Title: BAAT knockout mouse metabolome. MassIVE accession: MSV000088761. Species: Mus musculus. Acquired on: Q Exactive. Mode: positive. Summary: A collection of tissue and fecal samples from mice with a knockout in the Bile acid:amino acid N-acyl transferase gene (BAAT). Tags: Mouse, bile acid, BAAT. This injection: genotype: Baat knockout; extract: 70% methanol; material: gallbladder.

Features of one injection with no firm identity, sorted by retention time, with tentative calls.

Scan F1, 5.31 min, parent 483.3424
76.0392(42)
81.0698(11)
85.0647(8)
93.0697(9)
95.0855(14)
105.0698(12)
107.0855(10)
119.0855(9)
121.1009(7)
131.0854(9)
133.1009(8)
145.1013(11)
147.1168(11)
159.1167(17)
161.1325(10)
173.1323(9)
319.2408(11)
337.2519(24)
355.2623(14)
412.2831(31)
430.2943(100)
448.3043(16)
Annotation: Likely glycohyocholic acid, CC(CCC(=O)NCC(=O)O)C1CCC2C3C(O)C(O)C4CC(O)CCC4(C)C3CCC12C or a close isomer (C26H43NO6, [M+NH4]+). Likely class: Steroids and steroid derivatives.
Fragment ions: 76.0392 = C2H6NO2+; 81.0698 = C6H9+; 85.0647 = C5H9O+; 93.0697 = C7H9+; 95.0855 = C7H11+; 105.0698 = C8H9+; 107.0855 = C8H11+; 119.0855 = C9H11+; 121.1009 = C9H13+; 131.0854 = C10H11+; 133.1009 = C10H13+; 145.1013 = C11H13+; 147.1168 = C11H15+; 159.1167 = C12H15+; 161.1325 = C12H17+; 173.1323 = C13H17+; 319.2408 = C24H31+; 337.2519 = C24H33O+; 355.2623 = C24H35O2+; 412.2831 = C26H38NO3+ loss of H9NO3; 430.2943 = C26H40NO4+ loss of 2 H2O + NH3; 448.3043 = C26H42NO5+ loss of H2O + NH3
Ranked candidates for C26H43NO6 [M+NH4]+: glycohyocholic acid, CC(CCC(=O)NCC(=O)O)C1CCC2C3C(O)C(O)C4CC(O)CCC4(C)C3CCC12C (0.43); CC(CCC(=O)NCC(=O)O)C1CCC2C3(O)CCC4CC(O)CCC4(C)C3CC(O)C12C (0.06); CC(CCC(=O)NCC(=O)O)C1CCC2C3CC(O)C4(O)CC(O)CCC4(C)C3CCC12C (0.05); not listed (0.46)

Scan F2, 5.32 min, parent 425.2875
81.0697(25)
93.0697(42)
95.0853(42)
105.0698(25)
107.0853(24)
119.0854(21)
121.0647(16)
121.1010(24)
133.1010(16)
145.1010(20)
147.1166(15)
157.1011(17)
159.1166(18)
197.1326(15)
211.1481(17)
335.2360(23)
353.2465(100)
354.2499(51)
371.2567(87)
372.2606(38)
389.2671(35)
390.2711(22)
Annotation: Ion formula probably C24H41O6+.
Fragment ions: 81.0697 = C6H9+; 93.0697 = C7H9+; 95.0853 = C7H11+; 105.0698 = C8H9+; 107.0853 = C8H11+; 119.0854 = C9H11+; 121.0647 = C8H9O+; 121.1010 = C9H13+; 133.1010 = C10H13+; 145.1010 = C11H13+; 147.1166 = C11H15+; 157.1011 = C12H13+; 159.1166 = C12H15+; 197.1326 = C15H17+; 211.1481 = C16H19+; 335.2360 = C24H31O+ loss of H10O5; 353.2465 = C24H33O2+ loss of H8O4; 371.2567 = C24H35O3+ loss of 3 H2O; 389.2671 = C24H37O4+ loss of 2 H2O

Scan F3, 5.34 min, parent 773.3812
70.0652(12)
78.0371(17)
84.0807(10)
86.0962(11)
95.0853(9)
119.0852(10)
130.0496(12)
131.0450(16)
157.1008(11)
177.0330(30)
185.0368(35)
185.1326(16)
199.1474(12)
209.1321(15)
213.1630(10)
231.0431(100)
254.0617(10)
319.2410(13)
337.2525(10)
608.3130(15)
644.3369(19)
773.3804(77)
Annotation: Precursor loses C5H7NO3 to 644.3369. Fragments with one fitting formula: 157.1008 C12H13+, 130.0496 C5H8NO3+, 119.0852 C9H11+, 95.0853 C7H11+, 86.0962 C5H12N+, 84.0807 C5H10N+, 70.0652 C4H8N+. No formula scored well. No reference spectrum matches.

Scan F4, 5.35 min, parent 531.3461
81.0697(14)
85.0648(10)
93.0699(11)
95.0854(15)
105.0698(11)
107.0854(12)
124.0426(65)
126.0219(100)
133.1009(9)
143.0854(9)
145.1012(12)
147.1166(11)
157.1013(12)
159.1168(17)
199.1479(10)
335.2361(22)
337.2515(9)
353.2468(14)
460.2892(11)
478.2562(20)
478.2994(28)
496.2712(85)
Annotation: Ion formula probably C27H51N2O6S+.
Fragment ions: 81.0697 = C6H9+; 85.0648 = C5H9O+; 93.0699 = C7H9+; 95.0854 = C7H11+; 105.0698 = C8H9+; 107.0854 = C8H11+; 124.0426 = C3H10NO2S+; 126.0219 = C2H8NO3S+; 133.1009 = C10H13+; 143.0854 = C11H11+; 145.1012 = C11H13+; 147.1166 = C11H15+; 157.1013 = C12H13+; 159.1168 = C12H15+; 199.1479 = C15H19+; 460.2892 = C27H42NO3S+ loss of H9NO3; 478.2994 = C27H44NO4S+ loss of 2 H2O + NH3
Ranked candidates for C27H47NO6S [M+NH4]+: CC(CCC(=O)NCCS(=O)(=O)O)C1CCC2C3C(CCC12C)C1(C)CCC(O)CC1CC3(C)O (0.28); CC(CCC(=O)NCCS(=O)(=O)O)C1CCC2C3CCC4CC(O)CC(C)C4(C)C3CC(O)C12C (0.10); CC(CCC(=O)NCCS(=O)(=O)O)C1CCC2C3C(O)C(C)C4CC(O)CCC4(C)C3CCC12C (0.09); CC(CCC(=O)NCCS(=O)(=O)O)C1CCC2C3C(O)CC4(C)CC(O)CCC4(C)C3CCC12C (0.03); not listed (0.50)

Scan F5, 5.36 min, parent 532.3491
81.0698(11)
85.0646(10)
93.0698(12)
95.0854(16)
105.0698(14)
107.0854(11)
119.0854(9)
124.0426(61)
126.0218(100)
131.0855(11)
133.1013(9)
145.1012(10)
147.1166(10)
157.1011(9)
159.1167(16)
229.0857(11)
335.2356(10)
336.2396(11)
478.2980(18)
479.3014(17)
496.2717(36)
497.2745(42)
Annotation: Ion C27H51N2O6S+, likely [M+NH4]+ of C27H47NO6S; structure open. Likely class: Steroids and steroid derivatives. What was isolated is the M+1 isotope of that ion.

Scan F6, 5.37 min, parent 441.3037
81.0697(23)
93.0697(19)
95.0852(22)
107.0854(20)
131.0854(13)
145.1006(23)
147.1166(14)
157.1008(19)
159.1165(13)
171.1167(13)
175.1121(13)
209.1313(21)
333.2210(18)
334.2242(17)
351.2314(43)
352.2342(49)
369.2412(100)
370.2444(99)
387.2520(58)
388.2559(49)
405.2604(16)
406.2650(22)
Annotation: Ion C24H42NO6+, likely [M+NH4]+ of C24H38O6; structure open. Likely class: Steroids and steroid derivatives. What was isolated is the M+1 isotope of that ion.

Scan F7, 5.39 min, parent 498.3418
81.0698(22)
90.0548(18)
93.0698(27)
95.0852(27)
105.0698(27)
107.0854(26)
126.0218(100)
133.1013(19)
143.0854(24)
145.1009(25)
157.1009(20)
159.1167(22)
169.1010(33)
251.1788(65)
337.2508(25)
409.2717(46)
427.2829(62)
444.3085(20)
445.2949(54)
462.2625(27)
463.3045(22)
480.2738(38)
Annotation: Ion formula probably C27H48NO7+.
Fragment ions: 81.0698 = C6H9+; 93.0698 = C7H9+; 95.0852 = C7H11+; 105.0698 = C8H9+; 107.0854 = C8H11+; 133.1013 = C10H13+; 143.0854 = C11H11+; 145.1009 = C11H13+; 157.1009 = C12H13+; 159.1167 = C12H15+; 169.1010 = C13H13+; 251.1788 = C19H23+; 337.2508 = C24H33O+; 409.2717 = C27H37O3+ loss of H11NO4; 427.2829 = C27H39O4+ loss of H9NO3; 444.3085 = C27H42NO4+ loss of 3 H2O; 445.2949 = C27H41O5+ loss of 2 H2O + NH3; 463.3045 = C27H43O6+ loss of H2O + NH3

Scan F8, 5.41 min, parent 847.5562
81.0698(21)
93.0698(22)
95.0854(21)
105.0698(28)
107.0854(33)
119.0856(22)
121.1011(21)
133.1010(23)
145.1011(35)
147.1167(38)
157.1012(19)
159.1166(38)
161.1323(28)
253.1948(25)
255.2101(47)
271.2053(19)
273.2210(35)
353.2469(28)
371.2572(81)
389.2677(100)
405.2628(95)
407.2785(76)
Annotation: Ion formula probably C44H75N6O10+. This ion alone may not settle the call.
Fragment ions: 81.0698 = C6H9+; 93.0698 = C7H9+; 95.0854 = C7H11+; 105.0698 = C8H9+; 107.0854 = C8H11+; 119.0856 = C9H11+; 121.1011 = C9H13+; 133.1010 = C10H13+; 145.1011 = C11H13+; 147.1167 = C11H15+; 157.1012 = C12H13+; 159.1166 = C12H15+; 161.1323 = C12H17+; 253.1948 = C19H25+; 255.2101 = C19H27+; 271.2053 = C19H27O+; 273.2210 = C19H29O+; 353.2469 = C24H33O2+; 371.2572 = C24H35O3+; 389.2677 = C24H37O4+
